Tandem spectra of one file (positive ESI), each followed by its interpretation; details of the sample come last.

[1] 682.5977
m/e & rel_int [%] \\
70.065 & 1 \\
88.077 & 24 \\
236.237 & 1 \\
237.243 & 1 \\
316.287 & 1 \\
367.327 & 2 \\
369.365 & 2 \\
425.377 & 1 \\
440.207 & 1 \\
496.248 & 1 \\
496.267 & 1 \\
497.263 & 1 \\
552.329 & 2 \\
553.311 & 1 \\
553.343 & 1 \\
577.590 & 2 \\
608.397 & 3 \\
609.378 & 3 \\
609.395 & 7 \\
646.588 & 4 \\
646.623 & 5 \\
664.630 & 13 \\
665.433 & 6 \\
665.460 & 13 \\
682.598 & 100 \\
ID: Neutral losses: HCl to 646.623. Fragments with one fitting formula: 88.077 C4H10NO+. No confident formula. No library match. Retention 484 s.

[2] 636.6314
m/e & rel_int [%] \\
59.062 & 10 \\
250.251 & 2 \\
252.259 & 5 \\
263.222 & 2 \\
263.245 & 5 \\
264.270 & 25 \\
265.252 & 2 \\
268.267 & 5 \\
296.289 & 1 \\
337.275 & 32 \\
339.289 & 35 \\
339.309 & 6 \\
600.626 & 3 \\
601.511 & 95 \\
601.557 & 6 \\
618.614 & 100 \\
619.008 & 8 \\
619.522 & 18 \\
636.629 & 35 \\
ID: C41H82NO3+; most likely C41H81NO3 as [M+H]+. No structure assigned. This scan alone may not settle the call. Estimated probability 0.74. Retention 494 s.
Fragment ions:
- m/z 264.270 C18H34N+
- m/z 337.275 C21H37O3+
- m/z 339.289 C21H39O3+
- m/z 618.614 C41H80NO2+ (loss of H2O)
- m/z 636.629 precursor

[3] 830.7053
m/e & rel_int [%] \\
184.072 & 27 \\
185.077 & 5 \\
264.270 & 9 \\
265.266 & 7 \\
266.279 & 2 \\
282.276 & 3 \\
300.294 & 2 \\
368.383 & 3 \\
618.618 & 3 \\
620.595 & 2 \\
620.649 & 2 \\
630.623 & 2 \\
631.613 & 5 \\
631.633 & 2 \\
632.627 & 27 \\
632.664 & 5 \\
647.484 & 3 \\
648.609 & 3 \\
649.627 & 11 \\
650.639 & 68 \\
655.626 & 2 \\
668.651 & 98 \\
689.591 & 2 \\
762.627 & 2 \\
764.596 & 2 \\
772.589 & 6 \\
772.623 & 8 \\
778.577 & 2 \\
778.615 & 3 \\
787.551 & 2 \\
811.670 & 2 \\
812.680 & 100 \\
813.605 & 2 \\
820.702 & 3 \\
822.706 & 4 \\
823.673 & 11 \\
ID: C48H96NO9+; most likely C48H95NO9 as [M+H]+. No structure assigned. Estimated probability 0.89. Retention 495 s.
Fragment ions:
- m/z 184.072 C9H12O4+•
- m/z 264.270 C18H34N+
- m/z 632.627 C46H80+•
- m/z 649.627 C46H81O+ (loss of C2H15NO8)
- m/z 650.639 C46H82O+•
- m/z 668.651 C42H86NO4+ (loss of C6H10O5)

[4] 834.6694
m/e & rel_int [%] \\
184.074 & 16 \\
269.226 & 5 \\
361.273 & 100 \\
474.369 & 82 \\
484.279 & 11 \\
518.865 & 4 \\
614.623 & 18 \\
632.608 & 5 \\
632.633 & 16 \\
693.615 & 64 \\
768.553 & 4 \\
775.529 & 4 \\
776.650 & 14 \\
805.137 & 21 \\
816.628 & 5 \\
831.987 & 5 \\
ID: A weak lead: HexCer 42:1;O2, C48H93NO8, [M+Na]+. Another ion of the same compound would help confirm this. Estimated probability 0.55. Retention 499 s.

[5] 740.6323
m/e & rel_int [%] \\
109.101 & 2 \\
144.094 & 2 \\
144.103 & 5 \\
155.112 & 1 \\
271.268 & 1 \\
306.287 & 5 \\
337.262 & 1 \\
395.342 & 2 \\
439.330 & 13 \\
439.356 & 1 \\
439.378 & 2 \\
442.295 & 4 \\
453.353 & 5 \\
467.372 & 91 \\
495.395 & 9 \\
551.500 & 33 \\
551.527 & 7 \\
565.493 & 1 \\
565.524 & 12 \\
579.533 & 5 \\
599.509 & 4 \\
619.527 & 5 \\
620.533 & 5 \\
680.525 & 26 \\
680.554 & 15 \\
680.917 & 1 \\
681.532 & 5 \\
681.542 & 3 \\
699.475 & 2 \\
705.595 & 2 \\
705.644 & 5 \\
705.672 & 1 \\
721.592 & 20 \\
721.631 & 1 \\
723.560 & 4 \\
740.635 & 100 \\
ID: C44H86NO7+; most likely C44H82O7 as [M+NH4]+. No structure assigned. This scan alone may not settle the call. Estimated probability 0.77. Retention 510 s.
Possible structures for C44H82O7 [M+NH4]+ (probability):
- CCCCCCCCCCCCCCCC(=O)OCC(COC(=O)CCCCCCCCCCCCCCC)OC(=O)CC(C)C(C)C(C)C=O (11%)
- something else (89%)
Fragment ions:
- m/z 439.330 C25H45NO5+•
- m/z 467.372 C28H51O5+
- m/z 495.395 C29H53NO5+•
- m/z 551.500 C35H67O4+ (loss of C9H19NO3)
- m/z 565.524 C36H69O4+ (loss of C8H17NO3)
- m/z 579.533 C37H71O4+ (loss of C7H15NO3)
- m/z 680.554 C41H76O7+•
- m/z 740.635 precursor

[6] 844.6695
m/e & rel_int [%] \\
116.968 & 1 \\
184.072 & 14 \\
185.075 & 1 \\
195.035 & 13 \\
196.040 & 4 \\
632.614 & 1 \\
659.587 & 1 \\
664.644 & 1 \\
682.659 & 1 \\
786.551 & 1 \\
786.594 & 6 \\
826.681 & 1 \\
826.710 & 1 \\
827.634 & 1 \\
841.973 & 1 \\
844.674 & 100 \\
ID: Ion formula probably C48H95NO8P+. This scan alone may not settle the call. Estimated probability 0.80. Retention 510 s.
Fragment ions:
- m/z 184.072 C9H12O4+•
- m/z 664.644 C46H82NO+ (loss of C2H13O7P)
- m/z 844.674 precursor

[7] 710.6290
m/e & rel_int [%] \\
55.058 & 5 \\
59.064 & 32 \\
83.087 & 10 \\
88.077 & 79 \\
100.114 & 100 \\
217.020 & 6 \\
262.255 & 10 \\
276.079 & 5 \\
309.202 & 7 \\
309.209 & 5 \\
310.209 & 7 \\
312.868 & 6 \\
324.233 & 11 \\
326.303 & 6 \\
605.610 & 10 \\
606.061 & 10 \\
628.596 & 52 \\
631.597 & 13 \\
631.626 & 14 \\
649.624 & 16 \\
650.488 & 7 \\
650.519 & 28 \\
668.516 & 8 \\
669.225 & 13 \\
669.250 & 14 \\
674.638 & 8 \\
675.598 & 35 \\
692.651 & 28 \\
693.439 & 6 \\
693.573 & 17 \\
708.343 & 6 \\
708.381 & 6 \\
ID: Neutral losses: H2O + NH3 to 675.598. Fragments with one fitting formula: 88.077 C4H10NO+. No confident formula. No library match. Retention 519 s.

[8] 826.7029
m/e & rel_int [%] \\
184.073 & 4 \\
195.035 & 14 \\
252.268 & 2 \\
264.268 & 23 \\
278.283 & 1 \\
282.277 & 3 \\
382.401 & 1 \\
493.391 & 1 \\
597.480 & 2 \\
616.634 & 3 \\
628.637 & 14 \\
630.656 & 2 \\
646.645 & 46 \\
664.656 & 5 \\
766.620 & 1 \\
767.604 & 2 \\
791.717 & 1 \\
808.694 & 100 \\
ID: The ion is C49H96NO8+. Retention 520 s.

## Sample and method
Sample origin: Homo sapiens
Study design: Fasted plasma from bipolar disorder patients and healthy controls was profiled by lipidomics after a 7-day diet journaling period. The aim is to find differences in lipid concentrations between bipolar and control subjects while correcting for diet, age, gender and medication.
Sample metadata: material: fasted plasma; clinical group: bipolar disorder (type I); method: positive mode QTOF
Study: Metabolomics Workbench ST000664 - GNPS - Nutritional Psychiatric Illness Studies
